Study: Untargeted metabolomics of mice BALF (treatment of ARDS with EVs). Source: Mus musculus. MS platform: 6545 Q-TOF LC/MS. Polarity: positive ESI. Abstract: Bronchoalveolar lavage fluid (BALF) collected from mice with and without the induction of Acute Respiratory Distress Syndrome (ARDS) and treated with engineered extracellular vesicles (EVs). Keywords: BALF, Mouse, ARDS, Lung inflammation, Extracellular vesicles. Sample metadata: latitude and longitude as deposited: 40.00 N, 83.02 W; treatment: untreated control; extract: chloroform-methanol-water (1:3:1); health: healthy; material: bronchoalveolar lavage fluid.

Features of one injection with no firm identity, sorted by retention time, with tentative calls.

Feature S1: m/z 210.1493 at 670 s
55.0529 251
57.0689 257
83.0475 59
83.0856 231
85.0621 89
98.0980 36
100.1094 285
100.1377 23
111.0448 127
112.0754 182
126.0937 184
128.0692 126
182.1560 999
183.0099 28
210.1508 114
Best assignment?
The ion is C12H20NO2+. This scan alone may not settle the call.

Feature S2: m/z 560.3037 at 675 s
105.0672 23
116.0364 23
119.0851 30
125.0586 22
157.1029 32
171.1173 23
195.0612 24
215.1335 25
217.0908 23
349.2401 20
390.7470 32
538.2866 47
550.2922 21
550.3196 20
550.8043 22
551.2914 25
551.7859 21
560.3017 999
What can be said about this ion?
Not annotated.

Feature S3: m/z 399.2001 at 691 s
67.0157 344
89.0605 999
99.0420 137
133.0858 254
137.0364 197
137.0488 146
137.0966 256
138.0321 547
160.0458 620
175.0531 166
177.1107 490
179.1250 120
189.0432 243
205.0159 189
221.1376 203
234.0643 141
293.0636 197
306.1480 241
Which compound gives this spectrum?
Tentative composition C18H32NaO8+. Estimated probability 0.57.
Peak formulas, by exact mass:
  221.1376: C10H21O5+
  138.0321: C7H6O3+•
  137.0966: C9H13O+
  133.0858: C6H13O3+
  99.0420: C3H8NaO2+
  89.0605: C4H9O2+
  67.0157: C2H4NaO+

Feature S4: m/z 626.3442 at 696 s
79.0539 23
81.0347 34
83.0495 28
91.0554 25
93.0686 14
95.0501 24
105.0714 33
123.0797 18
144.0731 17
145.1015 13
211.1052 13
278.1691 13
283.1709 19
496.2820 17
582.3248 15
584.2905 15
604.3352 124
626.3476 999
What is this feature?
Unknown.

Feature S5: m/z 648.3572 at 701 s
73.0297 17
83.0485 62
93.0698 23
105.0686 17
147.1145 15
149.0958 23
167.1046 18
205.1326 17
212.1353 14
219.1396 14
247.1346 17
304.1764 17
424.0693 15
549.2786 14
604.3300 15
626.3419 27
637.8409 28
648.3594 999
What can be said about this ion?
No confident match or formula.

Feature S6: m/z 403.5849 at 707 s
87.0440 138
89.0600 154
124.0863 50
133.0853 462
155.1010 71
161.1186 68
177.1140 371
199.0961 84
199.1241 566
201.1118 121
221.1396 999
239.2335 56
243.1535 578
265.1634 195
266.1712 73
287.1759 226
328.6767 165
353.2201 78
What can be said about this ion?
Unknown.

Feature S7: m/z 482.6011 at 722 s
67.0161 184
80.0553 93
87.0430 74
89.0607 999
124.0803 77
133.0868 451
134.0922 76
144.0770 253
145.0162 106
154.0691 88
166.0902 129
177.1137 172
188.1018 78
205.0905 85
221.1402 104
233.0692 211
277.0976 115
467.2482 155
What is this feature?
No confident match or formula.

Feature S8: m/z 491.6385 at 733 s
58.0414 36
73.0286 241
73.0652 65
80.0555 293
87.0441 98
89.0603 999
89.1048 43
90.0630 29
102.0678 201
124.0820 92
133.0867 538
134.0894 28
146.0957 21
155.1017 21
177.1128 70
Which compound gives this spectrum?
No confident match or formula.
